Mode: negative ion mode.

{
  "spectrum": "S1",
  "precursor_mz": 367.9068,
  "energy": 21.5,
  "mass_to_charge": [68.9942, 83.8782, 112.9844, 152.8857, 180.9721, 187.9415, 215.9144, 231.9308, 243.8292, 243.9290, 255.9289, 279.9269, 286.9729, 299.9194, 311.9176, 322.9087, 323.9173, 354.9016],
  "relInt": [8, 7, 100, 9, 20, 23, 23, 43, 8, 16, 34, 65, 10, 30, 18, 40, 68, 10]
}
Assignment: Reads as inorganic or metal-containing ion. Estimated probability 0.80. Retention 33.2 min.

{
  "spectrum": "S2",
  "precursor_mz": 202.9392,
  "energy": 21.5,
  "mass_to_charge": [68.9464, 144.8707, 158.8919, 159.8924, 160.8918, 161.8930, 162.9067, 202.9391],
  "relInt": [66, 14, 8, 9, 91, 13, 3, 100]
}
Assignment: Reads as inorganic or metal-containing ion. Estimated probability 0.80. Retention 33.3 min.

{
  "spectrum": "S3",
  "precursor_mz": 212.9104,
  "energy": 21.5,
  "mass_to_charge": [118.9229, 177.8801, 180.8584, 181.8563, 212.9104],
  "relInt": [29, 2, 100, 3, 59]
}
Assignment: Reads as inorganic or metal-containing ion. Estimated probability 0.80. The spectrum may be mixed. Retention 33.3 min.

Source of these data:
Species: Solanum lycopersicum
Instrument: Thermo Q Exactive Plus Orbitrap
Preparation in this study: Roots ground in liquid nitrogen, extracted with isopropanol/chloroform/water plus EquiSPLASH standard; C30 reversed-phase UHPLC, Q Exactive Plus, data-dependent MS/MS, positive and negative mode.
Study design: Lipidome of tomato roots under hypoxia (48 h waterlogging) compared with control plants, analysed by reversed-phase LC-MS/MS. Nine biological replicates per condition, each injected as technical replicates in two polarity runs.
Sample: strain: Moneymaker; extract: isopropanol/chloroform/methanol lipid extraction; treatment: control (no waterlogging); method: C30 reversed phase, negative mode; material: roots
Dataset: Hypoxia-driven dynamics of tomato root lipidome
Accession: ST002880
